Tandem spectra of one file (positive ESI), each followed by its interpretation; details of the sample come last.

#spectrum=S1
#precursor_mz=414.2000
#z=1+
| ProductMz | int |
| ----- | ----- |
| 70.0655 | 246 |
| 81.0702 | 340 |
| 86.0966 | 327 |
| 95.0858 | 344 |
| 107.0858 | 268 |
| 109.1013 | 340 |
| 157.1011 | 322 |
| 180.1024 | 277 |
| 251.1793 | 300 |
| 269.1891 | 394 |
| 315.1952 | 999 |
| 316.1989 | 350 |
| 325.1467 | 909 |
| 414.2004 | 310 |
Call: Small ions: 157.1011 C12H13+, 109.1013 C8H13+, 107.0858 C8H11+, 95.0858 C7H11+, 86.0966 C5H12N+, 81.0702 C6H9+, 70.0655 C4H8N+. No formula scored well. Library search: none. Eluted at 3.0 min.

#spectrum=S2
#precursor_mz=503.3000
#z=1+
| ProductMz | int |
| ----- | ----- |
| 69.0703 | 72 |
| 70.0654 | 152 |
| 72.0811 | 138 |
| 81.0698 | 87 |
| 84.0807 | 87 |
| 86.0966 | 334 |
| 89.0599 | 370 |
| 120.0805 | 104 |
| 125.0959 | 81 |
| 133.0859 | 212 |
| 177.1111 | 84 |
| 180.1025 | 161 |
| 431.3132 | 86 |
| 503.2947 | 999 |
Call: Small ions: 120.0805 C8H10N+, 89.0599 C4H9O2+, 86.0966 C5H12N+, 84.0807 C5H10N+, 81.0698 C6H9+, 72.0811 C4H10N+, 70.0654 C4H8N+, 69.0703 C5H9+. No formula scored well. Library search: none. Eluted at 3.0 min.

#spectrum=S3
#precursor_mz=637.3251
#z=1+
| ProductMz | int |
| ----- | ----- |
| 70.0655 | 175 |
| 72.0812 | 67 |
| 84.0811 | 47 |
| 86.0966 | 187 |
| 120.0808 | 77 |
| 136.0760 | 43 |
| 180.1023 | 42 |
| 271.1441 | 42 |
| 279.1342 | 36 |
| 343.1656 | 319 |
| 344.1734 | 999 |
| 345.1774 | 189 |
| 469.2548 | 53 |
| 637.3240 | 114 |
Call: Ion formula probably C34H45N4O8+. Another ion of the same compound would help confirm this. (p = 0.54). Eluted at 3.0 min.
Peaks: 637.3240 C34H45N4O8+ precursor | 469.2548 C23H37N2O8+ (C11H8N2 lost) | 344.1734 C19H24N2O4+• | 343.1656 C19H23N2O4+ | 271.1441 C16H19N2O2+ | 180.1023 C10H14NO2+ | 136.0760 C8H10NO+ | 120.0808 C8H10N+ | 86.0966 C5H12N+ | 84.0811 C5H10N+ | 72.0812 C4H10N+ | 70.0655 C4H8N+

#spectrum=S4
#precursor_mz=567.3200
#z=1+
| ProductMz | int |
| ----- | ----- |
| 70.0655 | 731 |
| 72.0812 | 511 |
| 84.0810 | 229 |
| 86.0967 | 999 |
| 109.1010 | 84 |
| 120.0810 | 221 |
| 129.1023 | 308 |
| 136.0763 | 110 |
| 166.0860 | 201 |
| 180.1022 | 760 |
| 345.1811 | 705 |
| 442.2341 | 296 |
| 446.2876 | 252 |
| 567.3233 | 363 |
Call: Small ions: 136.0763 C8H10NO+, 120.0810 C8H10N+, 109.1010 C8H13+, 86.0967 C5H12N+, 84.0810 C5H10N+, 72.0812 C4H10N+, 70.0655 C4H8N+. No formula scored well. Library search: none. Eluted at 3.0 min.

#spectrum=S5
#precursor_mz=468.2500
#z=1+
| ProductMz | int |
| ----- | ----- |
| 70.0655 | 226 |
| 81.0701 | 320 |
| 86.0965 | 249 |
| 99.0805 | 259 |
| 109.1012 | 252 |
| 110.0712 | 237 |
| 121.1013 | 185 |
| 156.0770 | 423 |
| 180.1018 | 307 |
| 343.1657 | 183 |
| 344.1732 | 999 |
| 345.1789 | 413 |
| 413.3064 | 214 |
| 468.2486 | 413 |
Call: Ion formula probably C26H34N3O5+. Possibly formed in the source. (p = 0.81). Eluted at 3.0 min.
Peaks: 468.2486 C26H34N3O5+ precursor | 344.1732 C19H24N2O4+• | 343.1657 C19H23N2O4+ (C7H11NO lost) | 180.1018 C10H14NO2+ | 156.0770 C6H10N3O2+ | 121.1013 C9H13+ | 110.0712 C5H8N3+ | 109.1012 C8H13+ | 99.0805 C6H11O+ | 86.0965 C5H12N+ | 81.0701 C6H9+ | 70.0655 C4H8N+

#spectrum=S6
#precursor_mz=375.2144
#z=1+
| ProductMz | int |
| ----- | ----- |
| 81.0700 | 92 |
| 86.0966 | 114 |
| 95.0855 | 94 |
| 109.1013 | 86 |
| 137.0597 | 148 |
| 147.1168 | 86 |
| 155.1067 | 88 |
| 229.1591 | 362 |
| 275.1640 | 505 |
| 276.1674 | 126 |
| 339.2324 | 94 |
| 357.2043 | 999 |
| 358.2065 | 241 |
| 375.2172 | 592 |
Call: Mass differences fit H2O to 357.2043. Small ions: 147.1168 C11H15+, 109.1013 C8H13+, 95.0855 C7H11+, 86.0966 C5H12N+, 81.0700 C6H9+. Formula candidates: C17H31N2O7+ (77% of fragment height). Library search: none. Eluted at 3.0 min.

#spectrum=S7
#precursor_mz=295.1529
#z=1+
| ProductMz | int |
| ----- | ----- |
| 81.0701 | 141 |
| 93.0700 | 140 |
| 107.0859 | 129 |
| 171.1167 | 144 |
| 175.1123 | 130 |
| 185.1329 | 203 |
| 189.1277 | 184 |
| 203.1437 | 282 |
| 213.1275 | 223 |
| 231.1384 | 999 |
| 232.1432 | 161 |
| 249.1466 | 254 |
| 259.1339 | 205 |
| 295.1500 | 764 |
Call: Mass differences fit CH2O2 to 249.1466. Formula candidates: C16H23O5+ (85% of fragment height). Top candidate: [M+H]+ of C16H22O5. Under C16H23O5+: fragment formulas: 259.1339 C16H19O3+, 231.1384 C15H19O2+, 213.1275 C15H17O+, 203.1437 C14H19O+, 189.1277 C13H17O+, 185.1329 C14H17+, 175.1123 C12H15O+, 171.1167 C13H15+, 107.0859 C8H11+, 93.0700 C7H9+, 81.0701 C6H9+. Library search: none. Eluted at 3.0 min.

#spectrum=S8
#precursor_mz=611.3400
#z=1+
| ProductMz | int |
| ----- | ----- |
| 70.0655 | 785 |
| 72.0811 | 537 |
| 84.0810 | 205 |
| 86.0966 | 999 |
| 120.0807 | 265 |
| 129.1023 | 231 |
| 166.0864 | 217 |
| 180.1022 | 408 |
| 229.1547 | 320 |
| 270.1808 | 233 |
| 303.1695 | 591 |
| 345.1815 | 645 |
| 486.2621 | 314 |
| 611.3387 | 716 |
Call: Small ions: 120.0807 C8H10N+, 86.0966 C5H12N+, 84.0810 C5H10N+, 72.0811 C4H10N+, 70.0655 C4H8N+. No formula scored well. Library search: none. Eluted at 3.0 min.

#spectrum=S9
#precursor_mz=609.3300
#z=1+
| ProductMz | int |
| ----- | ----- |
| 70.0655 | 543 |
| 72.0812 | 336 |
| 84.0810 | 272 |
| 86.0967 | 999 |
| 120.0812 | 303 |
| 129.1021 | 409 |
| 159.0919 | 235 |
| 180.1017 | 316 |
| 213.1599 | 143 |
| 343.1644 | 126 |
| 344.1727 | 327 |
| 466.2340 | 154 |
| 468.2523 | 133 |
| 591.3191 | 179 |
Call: Ion formula probably C33H45N4O7+. A better scan would help confirm this. (p = 0.66). Eluted at 3.1 min.
Peaks: 591.3191 C33H43N4O6+ (H2O lost) | 466.2340 C26H32N3O5+ (C7H13NO2 lost) | 343.1644 C19H23N2O4+ | 213.1599 C11H21N2O2+ | 180.1017 C10H14NO2+ | 159.0919 C10H11N2+ | 129.1021 C6H13N2O+ | 120.0812 C8H10N+ | 86.0967 C5H12N+ | 84.0810 C5H10N+ | 72.0812 C4H10N+ | 70.0655 C4H8N+

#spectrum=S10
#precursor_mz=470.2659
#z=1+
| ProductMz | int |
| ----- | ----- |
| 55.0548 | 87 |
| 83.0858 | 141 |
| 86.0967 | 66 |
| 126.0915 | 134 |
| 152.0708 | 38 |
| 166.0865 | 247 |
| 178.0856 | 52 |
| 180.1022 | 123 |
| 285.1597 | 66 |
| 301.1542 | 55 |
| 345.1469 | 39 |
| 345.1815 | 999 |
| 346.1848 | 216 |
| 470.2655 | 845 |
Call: Small ions: 86.0967 C5H12N+, 83.0858 C6H11+, 55.0548 C4H7+. Formula candidates: C26H36N3O5+ (92% of fragment height). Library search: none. Eluted at 3.1 min.

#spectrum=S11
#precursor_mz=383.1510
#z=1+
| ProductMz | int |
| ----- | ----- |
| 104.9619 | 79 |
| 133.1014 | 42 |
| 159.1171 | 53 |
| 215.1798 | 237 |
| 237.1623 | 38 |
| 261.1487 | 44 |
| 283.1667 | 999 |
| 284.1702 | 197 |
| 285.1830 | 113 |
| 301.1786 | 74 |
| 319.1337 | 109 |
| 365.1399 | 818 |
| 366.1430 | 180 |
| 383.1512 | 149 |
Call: Ion formula probably C17H28NaO6S+. (p = 0.64). Eluted at 3.1 min.
Peaks: 383.1512 C17H28NaO6S+ precursor | 365.1399 C17H26NaO5S+ (H2O lost) | 319.1337 C16H24NaO3S+ (CH2O2 + H2O lost) | 301.1786 C17H26NaO3+ (H2O3S lost) | 285.1830 C17H26NaO2+ (H2O4S lost) | 261.1487 C16H21O3+ (CH7NaO3S lost) | 215.1798 C16H23+ (CH5NaO6S lost) | 159.1171 C12H15+ | 133.1014 C10H13+ | 104.9619 H2NaO3S+

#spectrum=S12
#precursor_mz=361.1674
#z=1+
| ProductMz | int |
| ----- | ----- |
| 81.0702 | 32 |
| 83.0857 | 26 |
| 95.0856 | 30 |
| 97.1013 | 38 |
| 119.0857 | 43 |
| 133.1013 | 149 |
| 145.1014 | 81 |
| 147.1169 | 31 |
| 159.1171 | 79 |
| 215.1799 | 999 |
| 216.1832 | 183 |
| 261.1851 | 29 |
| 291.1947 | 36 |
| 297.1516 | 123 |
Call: Ion formula probably C20H25O6+. (p = 0.74). Eluted at 3.1 min.
Peaks: 215.1799 C16H23+ (C4H2O6 lost) | 159.1171 C12H15+ | 145.1014 C11H13+ | 133.1013 C10H13+ | 119.0857 C9H11+

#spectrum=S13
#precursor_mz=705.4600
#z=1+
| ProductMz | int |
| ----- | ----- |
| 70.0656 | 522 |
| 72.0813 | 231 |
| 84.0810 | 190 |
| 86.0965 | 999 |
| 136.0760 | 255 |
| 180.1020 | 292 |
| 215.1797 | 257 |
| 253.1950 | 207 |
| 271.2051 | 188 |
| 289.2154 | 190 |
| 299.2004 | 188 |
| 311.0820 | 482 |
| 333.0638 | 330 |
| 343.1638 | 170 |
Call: Small ions: 136.0760 C8H10NO+, 86.0965 C5H12N+, 84.0810 C5H10N+, 72.0813 C4H10N+, 70.0656 C4H8N+. Formula candidates: C39H66N2O7P+ (100% of fragment height). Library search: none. Eluted at 3.1 min.

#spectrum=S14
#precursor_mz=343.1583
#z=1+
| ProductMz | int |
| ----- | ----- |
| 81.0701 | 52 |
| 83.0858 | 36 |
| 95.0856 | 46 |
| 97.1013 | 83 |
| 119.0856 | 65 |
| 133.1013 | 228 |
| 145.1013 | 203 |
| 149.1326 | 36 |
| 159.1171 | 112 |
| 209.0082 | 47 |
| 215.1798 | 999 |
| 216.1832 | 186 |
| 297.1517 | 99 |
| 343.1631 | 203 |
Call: Small ions: 159.1171 C12H15+, 145.1013 C11H13+, 133.1013 C10H13+, 119.0856 C9H11+, 97.1013 C7H13+, 81.0701 C6H9+. No formula scored well. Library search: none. Eluted at 3.1 min.

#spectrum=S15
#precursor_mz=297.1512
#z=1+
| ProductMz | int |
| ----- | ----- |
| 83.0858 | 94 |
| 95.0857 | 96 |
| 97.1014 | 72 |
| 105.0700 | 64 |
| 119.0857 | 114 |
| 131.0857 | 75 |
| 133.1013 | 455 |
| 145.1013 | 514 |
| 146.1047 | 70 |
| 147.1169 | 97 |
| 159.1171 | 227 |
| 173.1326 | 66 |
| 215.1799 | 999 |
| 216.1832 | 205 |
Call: Small ions: 173.1326 C13H17+, 159.1171 C12H15+, 147.1169 C11H15+, 145.1013 C11H13+, 133.1013 C10H13+, 131.0857 C10H11+, 119.0857 C9H11+, 105.0700 C8H9+, 97.1014 C7H13+, 95.0857 C7H11+, 83.0858 C6H11+. Formula candidates: C16H25O3S+ (81% of fragment height). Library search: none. Eluted at 3.1 min.

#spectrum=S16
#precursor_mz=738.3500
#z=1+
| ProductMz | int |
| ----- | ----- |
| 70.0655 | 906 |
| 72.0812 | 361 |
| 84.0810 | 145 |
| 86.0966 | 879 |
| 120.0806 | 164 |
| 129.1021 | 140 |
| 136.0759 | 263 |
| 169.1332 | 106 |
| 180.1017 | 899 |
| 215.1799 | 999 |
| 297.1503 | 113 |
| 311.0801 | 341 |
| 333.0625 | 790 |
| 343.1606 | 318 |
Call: Ion formula probably C41H48N5O8+. (p = 0.75). Eluted at 3.1 min.
Peaks: 343.1606 C14H23N4O6+ | 297.1503 C19H21O3+ | 215.1799 C16H23+ | 180.1017 C10H14NO2+ | 169.1332 C9H17N2O+ | 136.0759 C8H10NO+ | 129.1021 C6H13N2O+ | 120.0806 C8H10N+ | 86.0966 C5H12N+ | 84.0810 C5H10N+ | 72.0812 C4H10N+ | 70.0655 C4H8N+

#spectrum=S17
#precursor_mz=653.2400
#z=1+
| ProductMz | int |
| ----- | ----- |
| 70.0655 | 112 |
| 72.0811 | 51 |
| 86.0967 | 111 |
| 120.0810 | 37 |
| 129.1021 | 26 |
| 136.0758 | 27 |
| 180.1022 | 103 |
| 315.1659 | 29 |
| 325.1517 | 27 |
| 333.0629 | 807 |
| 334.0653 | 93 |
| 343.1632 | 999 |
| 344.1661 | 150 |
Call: Small ions: 86.0967 C5H12N+, 72.0811 C4H10N+, 70.0655 C4H8N+. Formula candidates: C26H41N2O17+ (100% of fragment height). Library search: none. Eluted at 3.1 min.

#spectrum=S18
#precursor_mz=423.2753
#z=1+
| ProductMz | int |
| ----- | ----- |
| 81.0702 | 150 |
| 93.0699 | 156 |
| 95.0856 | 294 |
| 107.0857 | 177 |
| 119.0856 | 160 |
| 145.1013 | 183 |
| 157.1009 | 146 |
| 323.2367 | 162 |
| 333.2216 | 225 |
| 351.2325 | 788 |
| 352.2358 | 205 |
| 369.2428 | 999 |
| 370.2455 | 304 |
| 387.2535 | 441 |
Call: Mass differences fit 2 H2O to 387.2535, 3 H2O to 369.2428. Small ions: 157.1009 C12H13+, 145.1013 C11H13+, 119.0856 C9H11+, 107.0857 C8H11+, 95.0856 C7H11+, 93.0699 C7H9+, 81.0702 C6H9+. Formula candidates: C25H35N4O2+ (90% of fragment height). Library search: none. Eluted at 3.1 min.

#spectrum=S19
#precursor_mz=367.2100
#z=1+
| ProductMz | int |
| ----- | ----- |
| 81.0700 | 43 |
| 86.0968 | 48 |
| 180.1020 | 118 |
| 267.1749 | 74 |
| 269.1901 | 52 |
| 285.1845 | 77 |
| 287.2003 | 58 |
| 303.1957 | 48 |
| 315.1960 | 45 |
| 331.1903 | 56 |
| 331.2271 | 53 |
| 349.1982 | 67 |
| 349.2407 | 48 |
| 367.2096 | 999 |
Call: Mass differences fit H2O to 349.1982, 2 H2O to 331.1903. Small ions: 86.0968 C5H12N+, 81.0700 C6H9+. No formula scored well. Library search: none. Eluted at 3.2 min.

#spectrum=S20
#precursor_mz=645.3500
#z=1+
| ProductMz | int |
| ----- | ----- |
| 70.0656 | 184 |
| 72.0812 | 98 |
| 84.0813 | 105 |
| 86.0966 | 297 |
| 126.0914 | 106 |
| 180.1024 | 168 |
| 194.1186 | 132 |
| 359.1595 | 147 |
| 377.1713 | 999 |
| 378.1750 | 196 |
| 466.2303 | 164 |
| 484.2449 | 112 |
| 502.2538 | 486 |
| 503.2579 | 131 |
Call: Likely formula C33H48N4O9 ([M+H]+, ion C33H49N4O9+). (p = 0.74). Eluted at 3.2 min.
Peaks: 502.2538 C26H36N3O7+ (C7H13NO2 lost) | 484.2449 C26H34N3O6+ (C7H15NO3 lost) | 466.2303 C23H34N2O8+• | 377.1713 C19H25N2O6+ | 359.1595 C19H23N2O5+ | 194.1186 C11H16NO2+ | 180.1024 C10H14NO2+ | 126.0914 C7H12NO+ | 86.0966 C5H12N+ | 84.0813 C5H10N+ | 72.0812 C4H10N+ | 70.0656 C4H8N+

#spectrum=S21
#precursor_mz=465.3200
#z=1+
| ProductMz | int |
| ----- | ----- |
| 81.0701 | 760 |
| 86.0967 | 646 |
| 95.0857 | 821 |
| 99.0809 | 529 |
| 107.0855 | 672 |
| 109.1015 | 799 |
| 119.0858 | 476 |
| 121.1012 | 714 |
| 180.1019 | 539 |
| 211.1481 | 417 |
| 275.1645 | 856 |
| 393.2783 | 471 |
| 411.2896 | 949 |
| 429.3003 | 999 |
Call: Mass differences fit 2 H2O to 429.3003, 3 H2O to 411.2896. Small ions: 121.1012 C9H13+, 119.0858 C9H11+, 109.1015 C8H13+, 107.0855 C8H11+, 99.0809 C6H11O+, 95.0857 C7H11+, 86.0967 C5H12N+, 81.0701 C6H9+. No formula scored well. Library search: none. Eluted at 3.2 min.

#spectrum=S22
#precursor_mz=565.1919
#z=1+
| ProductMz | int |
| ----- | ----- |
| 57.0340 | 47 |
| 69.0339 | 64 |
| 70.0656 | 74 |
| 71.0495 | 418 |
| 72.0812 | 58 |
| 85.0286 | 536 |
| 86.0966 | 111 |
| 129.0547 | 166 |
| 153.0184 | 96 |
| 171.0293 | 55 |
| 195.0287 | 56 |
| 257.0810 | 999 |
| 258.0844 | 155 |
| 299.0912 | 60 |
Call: Small ions: 86.0966 C5H12N+, 85.0286 C4H5O2+, 72.0812 C4H10N+, 71.0495 C4H7O+, 70.0656 C4H8N+, 69.0339 C4H5O+. No formula scored well. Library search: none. Eluted at 3.2 min.

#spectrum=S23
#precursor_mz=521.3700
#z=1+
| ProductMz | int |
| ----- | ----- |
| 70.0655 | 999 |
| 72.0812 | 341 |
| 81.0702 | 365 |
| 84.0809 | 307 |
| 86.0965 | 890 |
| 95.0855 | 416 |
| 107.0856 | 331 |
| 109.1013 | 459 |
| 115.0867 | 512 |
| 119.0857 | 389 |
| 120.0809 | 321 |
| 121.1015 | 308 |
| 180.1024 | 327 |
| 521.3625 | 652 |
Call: Small ions: 121.1015 C9H13+, 120.0809 C8H10N+, 119.0857 C9H11+, 115.0867 C5H11N2O+, 109.1013 C8H13+, 107.0856 C8H11+, 95.0855 C7H11+, 86.0965 C5H12N+, 84.0809 C5H10N+, 81.0702 C6H9+, 72.0812 C4H10N+, 70.0655 C4H8N+. Formula candidates: C28H49N4O5+ (97% of fragment height). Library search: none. Eluted at 3.2 min.

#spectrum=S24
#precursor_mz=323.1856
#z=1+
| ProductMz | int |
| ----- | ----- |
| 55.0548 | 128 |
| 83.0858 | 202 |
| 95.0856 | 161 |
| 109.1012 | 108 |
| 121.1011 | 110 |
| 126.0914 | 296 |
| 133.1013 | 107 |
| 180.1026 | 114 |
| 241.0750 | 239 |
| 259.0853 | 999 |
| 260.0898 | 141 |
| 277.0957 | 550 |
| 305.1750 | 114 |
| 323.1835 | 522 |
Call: Ion formula probably C18H27O5+. A better scan would help confirm this. Some main peaks are unassigned, so the spectrum may be mixed. Eluted at 3.2 min.

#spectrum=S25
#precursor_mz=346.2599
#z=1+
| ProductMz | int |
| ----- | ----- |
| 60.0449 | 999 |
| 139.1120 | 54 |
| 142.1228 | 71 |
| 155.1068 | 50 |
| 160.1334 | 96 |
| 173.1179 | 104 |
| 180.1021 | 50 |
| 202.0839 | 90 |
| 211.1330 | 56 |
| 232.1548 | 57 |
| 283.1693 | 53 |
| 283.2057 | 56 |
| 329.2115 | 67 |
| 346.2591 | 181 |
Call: Ion formula probably C18H36NO5+. A better scan would help confirm this. (p = 0.68). Eluted at 3.2 min.
Peaks: 346.2591 C18H36NO5+ precursor | 232.1548 C11H22NO4+ (C7H14O lost) | 180.1021 C10H14NO2+ (C8H22O3 lost) | 173.1179 C9H17O3+ (C9H19NO2 lost) | 160.1334 C8H18NO2+ (C10H18O3 lost) | 155.1068 C9H15O2+ (C9H21NO3 lost) | 142.1228 C8H16NO+ | 139.1120 C9H15O+ | 60.0449 C2H6NO+

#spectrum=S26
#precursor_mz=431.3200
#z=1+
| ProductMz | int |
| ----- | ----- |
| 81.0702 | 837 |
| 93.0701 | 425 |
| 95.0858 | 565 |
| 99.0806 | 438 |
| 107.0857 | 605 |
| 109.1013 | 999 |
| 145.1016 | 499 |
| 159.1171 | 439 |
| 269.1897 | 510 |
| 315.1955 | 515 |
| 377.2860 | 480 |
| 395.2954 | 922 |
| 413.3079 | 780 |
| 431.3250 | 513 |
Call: Small ions: 159.1171 C12H15+, 145.1016 C11H13+, 109.1013 C8H13+, 107.0857 C8H11+, 95.0858 C7H11+, 93.0701 C7H9+, 81.0702 C6H9+. No formula scored well. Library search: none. Eluted at 3.2 min.

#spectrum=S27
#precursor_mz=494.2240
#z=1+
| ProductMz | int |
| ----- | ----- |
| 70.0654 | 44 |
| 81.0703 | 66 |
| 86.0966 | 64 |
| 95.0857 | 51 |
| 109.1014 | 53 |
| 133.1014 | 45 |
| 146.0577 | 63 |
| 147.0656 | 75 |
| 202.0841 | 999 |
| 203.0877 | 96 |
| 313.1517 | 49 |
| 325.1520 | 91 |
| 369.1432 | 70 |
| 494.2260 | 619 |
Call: Small ions: 109.1014 C8H13+, 95.0857 C7H11+, 86.0966 C5H12N+, 81.0703 C6H9+. No formula scored well. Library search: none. Eluted at 3.2 min.

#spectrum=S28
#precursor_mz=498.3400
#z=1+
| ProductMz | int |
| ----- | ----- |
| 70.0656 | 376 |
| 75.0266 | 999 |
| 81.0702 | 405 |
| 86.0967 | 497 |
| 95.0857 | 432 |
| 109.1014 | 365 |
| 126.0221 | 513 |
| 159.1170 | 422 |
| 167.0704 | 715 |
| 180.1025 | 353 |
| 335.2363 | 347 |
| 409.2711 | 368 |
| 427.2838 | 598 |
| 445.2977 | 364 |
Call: Ion formula probably C27H48NO7+. A better scan would help confirm this. (p = 0.60). Eluted at 3.2 min.
Peaks: 445.2977 C27H41O5+ (2 H2O + NH3 lost) | 427.2838 C27H39O4+ (H9NO3 lost) | 335.2363 C24H31O+ (C3H17NO6 lost) | 180.1025 C10H14NO2+ | 167.0704 C9H11O3+ | 159.1170 C12H15+ | 109.1014 C8H13+ | 95.0857 C7H11+ | 81.0702 C6H9+

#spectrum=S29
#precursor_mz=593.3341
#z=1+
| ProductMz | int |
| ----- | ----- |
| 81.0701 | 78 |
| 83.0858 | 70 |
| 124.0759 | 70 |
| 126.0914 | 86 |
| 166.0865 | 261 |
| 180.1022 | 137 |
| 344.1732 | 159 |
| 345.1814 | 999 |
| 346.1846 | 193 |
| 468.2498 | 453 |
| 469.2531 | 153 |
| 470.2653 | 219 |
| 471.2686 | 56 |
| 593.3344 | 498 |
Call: Tentatively Urobilinogen, CCC1=C(C)C(Cc2[nH]c(Cc3[nH]c(CC4NC(=O)C(C)=C4CC)c(C)c3CCC(=O)O)c(CCC(=O)O)c2C)NC1=O (C33H44N4O6, [M+H]+). (p = 0.54). Eluted at 3.2 min.
Peaks: 593.3344 C33H45N4O6+ precursor | 470.2653 C26H36N3O5+ (C7H9NO lost) | 468.2498 C26H34N3O5+ (C7H11NO lost) | 345.1814 C19H25N2O4+ | 344.1732 C19H24N2O4+• | 180.1022 C10H14NO2+ | 166.0865 C9H12NO2+ | 126.0914 C7H12NO+ | 124.0759 C7H10NO+ | 83.0858 C6H11+ | 81.0701 C6H9+
Possible structures for C33H44N4O6 [M+H]+ (probability): Urobilinogen, CCC1=C(C)C(Cc2[nH]c(Cc3[nH]c(CC4NC(=O)C(C)=C4CC)c(C)c3CCC(=O)O)c(CCC(=O)O)c2C)NC1=O: 54% | not listed: 46%

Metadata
Organism: Rattus norvegicus
Instrument: Q Exactive
Material: feces
Study: ONR RatStudy
Keywords: Sleep Deprivation
MassIVE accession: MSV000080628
